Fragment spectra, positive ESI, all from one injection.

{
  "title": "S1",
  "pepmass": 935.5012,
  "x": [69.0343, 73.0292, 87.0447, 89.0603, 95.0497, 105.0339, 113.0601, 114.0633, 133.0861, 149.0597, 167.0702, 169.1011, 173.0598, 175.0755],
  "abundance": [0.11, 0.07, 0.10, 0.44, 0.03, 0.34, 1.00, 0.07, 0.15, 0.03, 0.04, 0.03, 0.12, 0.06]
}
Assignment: Small ions: 89.0603 C4H9O2+, 87.0447 C4H7O2+, 73.0292 C3H5O2+. It comes off at 1334 s.

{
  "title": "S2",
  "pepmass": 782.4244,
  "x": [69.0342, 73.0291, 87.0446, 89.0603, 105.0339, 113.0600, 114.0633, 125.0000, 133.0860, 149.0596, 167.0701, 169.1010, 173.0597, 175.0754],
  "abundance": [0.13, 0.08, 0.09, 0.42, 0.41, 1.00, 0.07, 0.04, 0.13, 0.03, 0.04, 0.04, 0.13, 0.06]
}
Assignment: Small ions: 89.0603 C4H9O2+, 87.0446 C4H7O2+, 73.0291 C3H5O2+. It comes off at 1333 s.

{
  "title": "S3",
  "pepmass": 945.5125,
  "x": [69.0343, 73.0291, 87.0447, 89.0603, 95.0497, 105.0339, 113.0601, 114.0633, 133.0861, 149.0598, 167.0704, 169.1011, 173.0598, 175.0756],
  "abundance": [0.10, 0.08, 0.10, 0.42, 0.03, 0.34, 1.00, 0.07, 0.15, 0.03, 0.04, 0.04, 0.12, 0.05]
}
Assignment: Small ions: 89.0603 C4H9O2+, 87.0447 C4H7O2+, 73.0291 C3H5O2+. It comes off at 1337 s.

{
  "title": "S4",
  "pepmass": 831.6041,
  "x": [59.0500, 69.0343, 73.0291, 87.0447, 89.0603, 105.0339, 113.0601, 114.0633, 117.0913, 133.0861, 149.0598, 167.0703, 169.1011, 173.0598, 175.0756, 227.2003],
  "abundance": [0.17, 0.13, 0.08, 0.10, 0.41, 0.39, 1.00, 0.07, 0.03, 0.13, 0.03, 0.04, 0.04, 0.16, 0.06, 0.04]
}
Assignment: Small ions: 89.0603 C4H9O2+, 87.0447 C4H7O2+, 73.0291 C3H5O2+, 59.0500 C3H7O+. It comes off at 1332 s.

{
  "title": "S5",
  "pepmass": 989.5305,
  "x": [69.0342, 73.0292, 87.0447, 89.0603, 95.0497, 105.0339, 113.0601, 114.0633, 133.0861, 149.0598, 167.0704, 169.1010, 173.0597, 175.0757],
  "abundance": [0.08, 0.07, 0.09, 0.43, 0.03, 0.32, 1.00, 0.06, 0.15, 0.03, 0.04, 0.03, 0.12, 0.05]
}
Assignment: Small ions: 89.0603 C4H9O2+, 87.0447 C4H7O2+, 73.0292 C3H5O2+. It comes off at 1335 s.

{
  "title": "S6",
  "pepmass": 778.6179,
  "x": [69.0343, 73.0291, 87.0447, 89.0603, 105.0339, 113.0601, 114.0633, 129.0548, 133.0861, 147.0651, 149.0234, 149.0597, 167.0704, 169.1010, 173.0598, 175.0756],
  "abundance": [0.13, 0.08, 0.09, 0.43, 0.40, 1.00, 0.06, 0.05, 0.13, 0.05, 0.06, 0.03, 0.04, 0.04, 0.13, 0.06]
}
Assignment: Small ions: 89.0603 C4H9O2+, 87.0447 C4H7O2+, 73.0291 C3H5O2+. It comes off at 1333 s.

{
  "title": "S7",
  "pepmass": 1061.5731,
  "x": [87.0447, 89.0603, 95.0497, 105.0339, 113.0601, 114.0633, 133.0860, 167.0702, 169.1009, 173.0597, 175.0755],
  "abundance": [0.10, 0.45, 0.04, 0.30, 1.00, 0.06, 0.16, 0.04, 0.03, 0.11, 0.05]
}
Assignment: Small ions: 89.0603 C4H9O2+, 87.0447 C4H7O2+. It comes off at 1327 s.

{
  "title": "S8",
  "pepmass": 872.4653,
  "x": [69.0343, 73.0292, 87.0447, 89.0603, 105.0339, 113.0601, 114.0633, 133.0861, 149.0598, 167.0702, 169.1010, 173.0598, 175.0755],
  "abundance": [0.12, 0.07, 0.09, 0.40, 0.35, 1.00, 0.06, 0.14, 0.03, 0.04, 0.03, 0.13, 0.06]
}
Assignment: Small ions: 89.0603 C4H9O2+, 87.0447 C4H7O2+, 73.0292 C3H5O2+. It comes off at 1336 s.

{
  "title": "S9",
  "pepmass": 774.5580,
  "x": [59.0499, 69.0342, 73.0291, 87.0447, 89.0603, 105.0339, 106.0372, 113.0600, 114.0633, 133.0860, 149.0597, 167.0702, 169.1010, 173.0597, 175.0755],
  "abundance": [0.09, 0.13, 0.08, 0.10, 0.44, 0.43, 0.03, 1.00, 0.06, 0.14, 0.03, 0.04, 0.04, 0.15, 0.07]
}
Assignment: Small ions: 89.0603 C4H9O2+, 87.0447 C4H7O2+, 73.0291 C3H5O2+, 59.0499 C3H7O+. It comes off at 1327 s.

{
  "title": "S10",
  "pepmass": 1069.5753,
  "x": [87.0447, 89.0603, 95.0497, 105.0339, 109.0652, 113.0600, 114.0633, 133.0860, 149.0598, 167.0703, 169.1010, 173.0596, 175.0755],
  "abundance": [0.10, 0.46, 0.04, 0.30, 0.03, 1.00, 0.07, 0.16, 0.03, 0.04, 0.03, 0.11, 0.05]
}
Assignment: Tentative composition C58H85O18+. Confidence 0.51. It comes off at 1335 s.
Peak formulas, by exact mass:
175.0755 = C11H11O2+
167.0703 = C9H11O3+
113.0600 = C6H9O2+
105.0339 = C7H5O+
89.0603 = C4H9O2+
87.0447 = C4H7O2+

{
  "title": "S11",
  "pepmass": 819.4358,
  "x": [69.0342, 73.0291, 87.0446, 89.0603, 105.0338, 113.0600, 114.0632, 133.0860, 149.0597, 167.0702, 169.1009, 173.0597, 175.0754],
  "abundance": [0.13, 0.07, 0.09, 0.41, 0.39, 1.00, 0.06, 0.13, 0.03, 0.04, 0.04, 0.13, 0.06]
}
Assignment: Small ions: 89.0603 C4H9O2+, 87.0446 C4H7O2+, 73.0291 C3H5O2+. It comes off at 1331 s.

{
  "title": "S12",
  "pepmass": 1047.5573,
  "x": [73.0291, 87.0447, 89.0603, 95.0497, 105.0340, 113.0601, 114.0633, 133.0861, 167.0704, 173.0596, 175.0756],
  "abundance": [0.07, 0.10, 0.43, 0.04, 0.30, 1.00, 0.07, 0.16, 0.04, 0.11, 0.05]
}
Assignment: Small ions: 89.0603 C4H9O2+, 87.0447 C4H7O2+, 73.0291 C3H5O2+. It comes off at 1336 s.

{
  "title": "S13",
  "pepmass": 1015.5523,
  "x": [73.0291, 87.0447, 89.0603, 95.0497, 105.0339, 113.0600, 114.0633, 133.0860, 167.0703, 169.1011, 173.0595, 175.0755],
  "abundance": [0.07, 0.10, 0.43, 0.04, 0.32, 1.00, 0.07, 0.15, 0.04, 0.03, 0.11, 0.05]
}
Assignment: Small ions: 89.0603 C4H9O2+, 87.0447 C4H7O2+, 73.0291 C3H5O2+. It comes off at 1329 s.

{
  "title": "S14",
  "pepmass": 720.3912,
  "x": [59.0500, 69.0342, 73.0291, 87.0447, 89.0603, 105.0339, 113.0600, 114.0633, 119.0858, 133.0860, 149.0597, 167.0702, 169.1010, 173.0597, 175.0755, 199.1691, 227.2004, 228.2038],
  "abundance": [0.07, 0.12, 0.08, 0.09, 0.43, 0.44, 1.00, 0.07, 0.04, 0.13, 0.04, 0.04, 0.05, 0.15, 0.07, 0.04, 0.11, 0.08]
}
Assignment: Small ions: 89.0603 C4H9O2+, 87.0447 C4H7O2+, 73.0291 C3H5O2+, 59.0500 C3H7O+. It comes off at 1333 s.

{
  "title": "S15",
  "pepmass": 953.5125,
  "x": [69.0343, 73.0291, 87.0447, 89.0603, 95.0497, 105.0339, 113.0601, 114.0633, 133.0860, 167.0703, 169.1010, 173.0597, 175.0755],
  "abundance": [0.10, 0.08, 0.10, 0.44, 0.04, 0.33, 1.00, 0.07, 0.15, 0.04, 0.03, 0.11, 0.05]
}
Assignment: Small ions: 89.0603 C4H9O2+, 87.0447 C4H7O2+, 73.0291 C3H5O2+. It comes off at 1331 s.

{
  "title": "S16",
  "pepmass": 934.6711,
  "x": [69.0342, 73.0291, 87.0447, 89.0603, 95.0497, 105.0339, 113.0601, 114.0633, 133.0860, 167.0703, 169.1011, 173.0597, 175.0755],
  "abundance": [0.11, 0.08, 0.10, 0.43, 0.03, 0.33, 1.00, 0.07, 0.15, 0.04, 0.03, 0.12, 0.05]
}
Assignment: Small ions: 89.0603 C4H9O2+, 87.0447 C4H7O2+, 73.0291 C3H5O2+. It comes off at 1335 s.

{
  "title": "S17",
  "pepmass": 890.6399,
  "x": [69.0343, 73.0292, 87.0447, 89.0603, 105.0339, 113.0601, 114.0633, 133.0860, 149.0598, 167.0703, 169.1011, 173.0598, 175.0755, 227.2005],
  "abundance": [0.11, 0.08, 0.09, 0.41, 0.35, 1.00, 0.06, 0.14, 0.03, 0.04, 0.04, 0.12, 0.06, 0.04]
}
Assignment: Small ions: 89.0603 C4H9O2+, 87.0447 C4H7O2+, 73.0292 C3H5O2+. It comes off at 1333 s.

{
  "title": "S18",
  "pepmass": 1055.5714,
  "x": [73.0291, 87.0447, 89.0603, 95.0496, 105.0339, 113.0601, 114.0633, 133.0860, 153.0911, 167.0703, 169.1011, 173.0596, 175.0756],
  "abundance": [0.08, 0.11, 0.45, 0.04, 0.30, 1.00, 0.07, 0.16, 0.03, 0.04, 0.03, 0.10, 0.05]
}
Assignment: Small ions: 89.0603 C4H9O2+, 87.0447 C4H7O2+, 73.0291 C3H5O2+. It comes off at 1328 s.

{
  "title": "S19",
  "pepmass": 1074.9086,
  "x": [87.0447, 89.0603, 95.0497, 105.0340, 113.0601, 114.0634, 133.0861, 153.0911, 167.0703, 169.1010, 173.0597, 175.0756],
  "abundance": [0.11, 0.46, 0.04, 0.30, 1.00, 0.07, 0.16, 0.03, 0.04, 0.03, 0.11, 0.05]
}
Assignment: Small ions: 89.0603 C4H9O2+, 87.0447 C4H7O2+. It comes off at 1337 s.

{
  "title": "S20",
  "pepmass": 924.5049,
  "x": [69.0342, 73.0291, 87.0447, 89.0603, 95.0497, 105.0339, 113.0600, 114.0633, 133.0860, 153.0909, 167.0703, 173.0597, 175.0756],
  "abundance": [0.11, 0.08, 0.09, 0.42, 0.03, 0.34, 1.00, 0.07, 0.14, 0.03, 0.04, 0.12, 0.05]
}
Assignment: Small ions: 89.0603 C4H9O2+, 87.0447 C4H7O2+, 73.0291 C3H5O2+. It comes off at 1332 s.

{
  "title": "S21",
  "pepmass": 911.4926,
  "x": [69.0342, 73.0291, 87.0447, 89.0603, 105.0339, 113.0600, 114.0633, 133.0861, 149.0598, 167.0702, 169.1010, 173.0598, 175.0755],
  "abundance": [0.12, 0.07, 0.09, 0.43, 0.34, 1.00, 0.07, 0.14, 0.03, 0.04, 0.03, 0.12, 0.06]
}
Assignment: Small ions: 89.0603 C4H9O2+, 87.0447 C4H7O2+, 73.0291 C3H5O2+. It comes off at 1330 s.

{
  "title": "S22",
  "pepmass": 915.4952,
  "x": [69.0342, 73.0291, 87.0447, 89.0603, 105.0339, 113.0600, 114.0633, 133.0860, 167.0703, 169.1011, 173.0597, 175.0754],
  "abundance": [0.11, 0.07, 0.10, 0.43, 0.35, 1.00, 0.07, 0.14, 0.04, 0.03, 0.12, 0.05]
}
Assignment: Small ions: 89.0603 C4H9O2+, 87.0447 C4H7O2+, 73.0291 C3H5O2+. It comes off at 1334 s.

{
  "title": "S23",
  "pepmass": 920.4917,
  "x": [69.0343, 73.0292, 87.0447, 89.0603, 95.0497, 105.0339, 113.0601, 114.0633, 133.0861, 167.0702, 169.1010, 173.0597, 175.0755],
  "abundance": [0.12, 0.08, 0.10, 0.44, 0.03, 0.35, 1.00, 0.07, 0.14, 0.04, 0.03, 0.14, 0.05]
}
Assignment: Small ions: 89.0603 C4H9O2+, 87.0447 C4H7O2+, 73.0292 C3H5O2+. It comes off at 1328 s.

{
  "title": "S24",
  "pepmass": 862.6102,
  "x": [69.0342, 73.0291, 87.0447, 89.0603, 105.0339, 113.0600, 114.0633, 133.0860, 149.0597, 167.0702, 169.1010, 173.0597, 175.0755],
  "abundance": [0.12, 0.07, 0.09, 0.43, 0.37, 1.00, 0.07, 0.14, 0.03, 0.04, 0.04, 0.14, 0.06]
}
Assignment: Small ions: 89.0603 C4H9O2+, 87.0447 C4H7O2+, 73.0291 C3H5O2+. It comes off at 1327 s.

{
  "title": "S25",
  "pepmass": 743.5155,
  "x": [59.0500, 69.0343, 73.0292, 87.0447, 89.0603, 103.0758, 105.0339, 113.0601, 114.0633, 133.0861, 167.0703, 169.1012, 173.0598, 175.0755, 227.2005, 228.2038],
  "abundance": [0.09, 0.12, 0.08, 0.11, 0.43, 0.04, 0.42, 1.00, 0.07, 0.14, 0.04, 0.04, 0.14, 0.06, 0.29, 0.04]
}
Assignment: Tentative composition C37H75O14+. Confidence 0.56. It comes off at 1334 s.
Peak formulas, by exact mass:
227.2005 = C14H27O2+
175.0755 = C11H11O2+
169.1012 = C13H13+
113.0601 = C6H9O2+
105.0339 = C7H5O+
103.0758 = C5H11O2+
89.0603 = C4H9O2+
87.0447 = C4H7O2+
73.0292 = C3H5O2+
69.0343 = C4H5O+
59.0500 = C3H7O+
Chance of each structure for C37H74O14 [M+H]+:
CCCCCCCCCCCC(=O)OCCOCCOCCOCCOCCOCCOCCOCCOCCOCCOCCOCCOC 39%
none of these 61%

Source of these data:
Organism: Theonella swinhoei
Acquired on: Q Exactive
Study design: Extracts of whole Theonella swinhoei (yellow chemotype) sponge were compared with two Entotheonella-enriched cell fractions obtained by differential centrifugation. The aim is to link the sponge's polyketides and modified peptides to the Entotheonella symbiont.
Strain: yellow chemotype
Dataset: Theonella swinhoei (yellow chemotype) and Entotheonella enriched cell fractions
